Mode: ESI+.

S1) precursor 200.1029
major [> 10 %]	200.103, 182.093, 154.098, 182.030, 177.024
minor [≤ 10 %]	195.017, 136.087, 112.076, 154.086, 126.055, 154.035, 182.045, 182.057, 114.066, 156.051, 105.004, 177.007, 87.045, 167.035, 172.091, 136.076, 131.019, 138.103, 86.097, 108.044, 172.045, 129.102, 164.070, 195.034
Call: Small ions: 154.098 C7H12N3O+, 136.087 C7H10N3+, 126.055 C6H8NO2+, 112.076 C6H10NO+, 87.045 C4H7O2+. It comes off at 0.7 min.

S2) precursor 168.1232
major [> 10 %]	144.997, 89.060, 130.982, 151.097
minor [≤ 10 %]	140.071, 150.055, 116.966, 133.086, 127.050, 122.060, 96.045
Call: Not annotated. It comes off at 0.8 min.

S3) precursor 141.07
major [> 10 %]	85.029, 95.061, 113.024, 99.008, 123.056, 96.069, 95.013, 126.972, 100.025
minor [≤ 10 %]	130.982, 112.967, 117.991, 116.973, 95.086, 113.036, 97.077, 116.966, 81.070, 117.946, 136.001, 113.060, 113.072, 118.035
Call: Not annotated. It comes off at 0.8 min.

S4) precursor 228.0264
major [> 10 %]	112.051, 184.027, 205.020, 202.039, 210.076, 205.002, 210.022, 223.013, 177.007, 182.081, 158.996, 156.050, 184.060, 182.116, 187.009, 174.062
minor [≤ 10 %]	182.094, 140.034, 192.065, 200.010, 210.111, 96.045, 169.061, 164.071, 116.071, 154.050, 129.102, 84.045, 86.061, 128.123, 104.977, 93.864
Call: Small ions: 140.034 C6H6NO3+, 116.071 C5H10NO2+, 84.045 C4H6NO+. It comes off at 0.7 min.

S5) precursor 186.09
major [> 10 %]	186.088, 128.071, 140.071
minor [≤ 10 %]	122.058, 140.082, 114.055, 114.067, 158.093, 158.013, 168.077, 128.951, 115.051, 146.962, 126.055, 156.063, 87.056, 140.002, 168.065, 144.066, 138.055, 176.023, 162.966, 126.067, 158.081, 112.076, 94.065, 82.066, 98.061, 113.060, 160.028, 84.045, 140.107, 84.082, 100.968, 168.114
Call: Small ions: 112.076 C6H10NO+, 94.065 C6H8N+, 87.056 C3H7N2O+. It comes off at 0.7 min.

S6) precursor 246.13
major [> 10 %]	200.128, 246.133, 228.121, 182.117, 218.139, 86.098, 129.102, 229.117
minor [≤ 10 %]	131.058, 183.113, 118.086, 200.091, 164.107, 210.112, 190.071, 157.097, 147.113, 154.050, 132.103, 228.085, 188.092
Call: Small ions: 118.086 C5H12NO2+. It comes off at 0.8 min.

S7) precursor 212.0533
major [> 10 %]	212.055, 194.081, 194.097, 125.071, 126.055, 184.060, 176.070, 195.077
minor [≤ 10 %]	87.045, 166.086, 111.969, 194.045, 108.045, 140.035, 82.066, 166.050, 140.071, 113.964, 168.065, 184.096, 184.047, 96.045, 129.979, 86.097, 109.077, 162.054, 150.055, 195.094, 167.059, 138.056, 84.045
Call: Small ions: 140.071 C7H10NO2+, 140.035 C6H6NO3+, 126.055 C6H8NO2+, 96.045 C5H6NO+, 87.045 C4H7O2+, 84.045 C4H6NO+, 82.066 C5H8N+. It comes off at 0.7 min.

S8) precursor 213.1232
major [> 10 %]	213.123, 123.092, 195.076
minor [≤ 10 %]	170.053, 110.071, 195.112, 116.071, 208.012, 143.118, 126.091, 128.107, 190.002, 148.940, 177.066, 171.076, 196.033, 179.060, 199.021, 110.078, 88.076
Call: Small ions: 128.107 C7H14NO+, 123.092 C7H11N2+, 116.071 C5H10NO2+, 88.076 C4H10NO+. It comes off at 0.6 min.

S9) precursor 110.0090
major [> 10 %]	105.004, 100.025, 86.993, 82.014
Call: Likely magnesium adduct ion: MgC3H4NO2+. Confidence 0.96. It comes off at 0.7 min.

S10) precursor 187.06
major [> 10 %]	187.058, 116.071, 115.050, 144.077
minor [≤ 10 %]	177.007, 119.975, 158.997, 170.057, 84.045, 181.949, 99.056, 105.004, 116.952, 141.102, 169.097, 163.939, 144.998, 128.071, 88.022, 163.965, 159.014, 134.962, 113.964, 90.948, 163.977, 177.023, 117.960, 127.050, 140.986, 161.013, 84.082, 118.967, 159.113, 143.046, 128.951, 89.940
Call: Small ions: 127.050 C5H7N2O2+, 115.050 C4H7N2O2+, 84.045 C4H6NO+. Commonly read as 84.045 (glutamate or glutamine fragment), though other structures fit. It comes off at 0.7 min.

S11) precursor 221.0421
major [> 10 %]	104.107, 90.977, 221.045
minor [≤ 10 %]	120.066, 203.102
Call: Not annotated. It comes off at 0.6 min.

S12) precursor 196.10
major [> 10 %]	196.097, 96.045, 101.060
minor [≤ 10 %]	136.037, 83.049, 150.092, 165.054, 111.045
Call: Unknown. It comes off at 0.6 min.

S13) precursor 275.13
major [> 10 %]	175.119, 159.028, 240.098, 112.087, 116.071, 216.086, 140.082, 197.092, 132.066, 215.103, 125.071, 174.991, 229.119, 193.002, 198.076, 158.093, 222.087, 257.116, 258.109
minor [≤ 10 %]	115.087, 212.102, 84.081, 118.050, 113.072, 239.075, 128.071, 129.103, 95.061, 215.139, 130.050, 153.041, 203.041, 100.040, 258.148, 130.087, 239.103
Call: Small ions: 140.082 C6H10N3O+, 84.081 C5H10N+. It comes off at 0.7 min.

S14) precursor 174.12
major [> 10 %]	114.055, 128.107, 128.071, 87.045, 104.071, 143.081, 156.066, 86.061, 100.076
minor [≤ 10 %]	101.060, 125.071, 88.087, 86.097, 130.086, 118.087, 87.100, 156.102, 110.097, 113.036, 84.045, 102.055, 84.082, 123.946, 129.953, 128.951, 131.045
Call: No annotation. It comes off at 0.8 min.

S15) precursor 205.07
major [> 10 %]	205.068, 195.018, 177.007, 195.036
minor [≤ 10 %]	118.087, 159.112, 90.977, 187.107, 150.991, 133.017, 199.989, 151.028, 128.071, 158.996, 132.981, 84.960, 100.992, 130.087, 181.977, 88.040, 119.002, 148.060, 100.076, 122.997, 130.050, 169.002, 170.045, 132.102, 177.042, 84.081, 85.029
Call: Small ions: 128.071 C6H10NO2+. It comes off at 0.6 min.

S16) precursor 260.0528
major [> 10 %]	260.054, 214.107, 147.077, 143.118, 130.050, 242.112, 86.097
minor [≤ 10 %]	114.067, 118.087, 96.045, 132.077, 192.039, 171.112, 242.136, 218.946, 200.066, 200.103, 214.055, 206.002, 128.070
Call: Small ions: 130.050 C5H8NO3+, 118.087 C5H12NO2+, 96.045 C5H6NO+. It comes off at 0.6 min.

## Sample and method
Organism: Homo sapiens
MS platform: Q Exactive
Material: feces
Method: Q Exactive
Dataset: AMG SeedGrant
Accession: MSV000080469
